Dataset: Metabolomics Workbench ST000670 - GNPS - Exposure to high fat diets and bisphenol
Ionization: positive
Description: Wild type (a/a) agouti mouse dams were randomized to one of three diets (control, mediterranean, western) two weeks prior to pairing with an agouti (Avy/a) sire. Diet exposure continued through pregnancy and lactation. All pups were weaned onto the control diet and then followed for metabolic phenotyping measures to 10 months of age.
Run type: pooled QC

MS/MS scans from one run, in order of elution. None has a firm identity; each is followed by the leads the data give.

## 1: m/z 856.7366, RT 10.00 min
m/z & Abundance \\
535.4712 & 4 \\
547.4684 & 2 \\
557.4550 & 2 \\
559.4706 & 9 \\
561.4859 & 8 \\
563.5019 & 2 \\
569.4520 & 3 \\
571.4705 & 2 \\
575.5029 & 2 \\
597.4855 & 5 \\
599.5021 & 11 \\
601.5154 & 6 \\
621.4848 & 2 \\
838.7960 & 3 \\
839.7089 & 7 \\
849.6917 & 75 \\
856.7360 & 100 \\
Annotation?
Main product ions: 839.7089 C54H95O6+, 599.5021 C39H67O4+, 561.4859 C36H65O4+, 559.4706 C36H63O4+. Ion formula C54H98NO6+; adduct and structure open.

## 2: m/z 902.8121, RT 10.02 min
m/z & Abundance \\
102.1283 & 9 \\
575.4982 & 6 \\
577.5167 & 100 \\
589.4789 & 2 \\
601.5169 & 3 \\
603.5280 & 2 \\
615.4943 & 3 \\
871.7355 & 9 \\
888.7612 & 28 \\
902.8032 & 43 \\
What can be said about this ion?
Ion formula probably C57H108NO6+.

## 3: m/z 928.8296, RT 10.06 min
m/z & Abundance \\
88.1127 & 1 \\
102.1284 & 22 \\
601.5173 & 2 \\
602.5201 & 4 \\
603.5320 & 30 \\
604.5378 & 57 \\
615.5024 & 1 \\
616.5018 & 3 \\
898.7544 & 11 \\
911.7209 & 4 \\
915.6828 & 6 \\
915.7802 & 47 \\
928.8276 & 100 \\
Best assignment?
Ion formula C59H110NO6+; adduct and structure open.
